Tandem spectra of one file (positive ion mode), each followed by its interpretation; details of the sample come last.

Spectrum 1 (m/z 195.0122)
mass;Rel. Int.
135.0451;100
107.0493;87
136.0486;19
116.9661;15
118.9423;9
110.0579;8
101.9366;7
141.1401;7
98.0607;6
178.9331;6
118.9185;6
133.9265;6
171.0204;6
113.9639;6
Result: Losses from the precursor: C6H6 to 116.9661. Small ions: 107.0493 C7H7O+. Observed at 69 s.

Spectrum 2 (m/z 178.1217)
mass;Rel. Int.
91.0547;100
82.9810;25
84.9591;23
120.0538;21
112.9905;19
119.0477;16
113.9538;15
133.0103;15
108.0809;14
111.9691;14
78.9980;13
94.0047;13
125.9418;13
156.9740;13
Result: Losses from the precursor: C3H9N to 119.0477. Ion formula C11H16NO+; adduct and structure open. A better scan would help confirm this. Some main peaks are unassigned, so the spectrum may be mixed. Observed at 134 s.

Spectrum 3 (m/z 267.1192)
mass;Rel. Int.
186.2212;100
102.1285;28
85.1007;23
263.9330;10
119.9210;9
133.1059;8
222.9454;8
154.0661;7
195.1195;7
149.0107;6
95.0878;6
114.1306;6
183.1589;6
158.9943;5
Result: Small ions: 85.1007 C6H13+. Observed at 328 s.

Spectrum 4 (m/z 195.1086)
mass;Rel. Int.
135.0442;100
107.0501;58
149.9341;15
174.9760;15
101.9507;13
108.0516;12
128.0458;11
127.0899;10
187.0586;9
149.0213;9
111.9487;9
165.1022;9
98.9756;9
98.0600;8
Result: No confident match or formula. Observed at 151 s.

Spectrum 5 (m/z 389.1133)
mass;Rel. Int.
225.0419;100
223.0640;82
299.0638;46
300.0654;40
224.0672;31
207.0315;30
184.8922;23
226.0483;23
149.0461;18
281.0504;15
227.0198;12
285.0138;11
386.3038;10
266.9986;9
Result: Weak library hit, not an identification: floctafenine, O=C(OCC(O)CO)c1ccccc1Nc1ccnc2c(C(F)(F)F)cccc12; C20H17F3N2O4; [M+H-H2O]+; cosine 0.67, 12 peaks. Observed at 393 s.

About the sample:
Acquired on: maXis
Method: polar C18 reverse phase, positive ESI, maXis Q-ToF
Run type: blank
Data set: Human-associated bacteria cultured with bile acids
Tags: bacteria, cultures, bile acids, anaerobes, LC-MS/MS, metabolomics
